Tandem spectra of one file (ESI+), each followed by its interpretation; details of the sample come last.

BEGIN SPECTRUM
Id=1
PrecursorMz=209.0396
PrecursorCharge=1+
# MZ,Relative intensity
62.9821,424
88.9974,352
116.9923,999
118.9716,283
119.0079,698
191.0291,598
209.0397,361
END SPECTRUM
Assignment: Formula candidates: C7H14O3PS+ (score 0.21, explains 63%). Losses from the precursor: H2O to 191.0291, C6H10O4 to 62.9821. Observed at 17 s.

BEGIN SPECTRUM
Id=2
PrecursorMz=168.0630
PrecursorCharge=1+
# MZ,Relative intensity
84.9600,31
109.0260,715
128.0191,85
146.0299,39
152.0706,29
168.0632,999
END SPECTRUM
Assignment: Likely formula C6H11NO3 ([M+Na]+, ion C6H11NNaO3+). Observed at 16 s.

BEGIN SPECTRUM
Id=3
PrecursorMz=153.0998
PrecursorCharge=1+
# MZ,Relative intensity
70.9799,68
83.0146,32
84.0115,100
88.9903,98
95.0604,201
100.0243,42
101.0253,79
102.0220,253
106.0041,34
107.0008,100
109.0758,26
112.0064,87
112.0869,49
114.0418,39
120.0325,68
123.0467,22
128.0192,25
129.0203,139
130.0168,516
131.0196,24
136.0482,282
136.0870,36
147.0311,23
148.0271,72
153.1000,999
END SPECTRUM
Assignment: Composition C6H14N2NaO+; not identified further. Another ion of the same compound would help confirm this. Some main peaks are unassigned, so the spectrum may be mixed. Observed at 17 s.

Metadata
Source: Homo sapiens
Mass spectrometer: Q Exactive
Study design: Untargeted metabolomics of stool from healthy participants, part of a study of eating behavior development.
Method: C18 RP-UHPLC, Q Exactive, positive mode
Extract: ethanol-water (9:1)
Clinical group: healthy
Material: stool
Dataset: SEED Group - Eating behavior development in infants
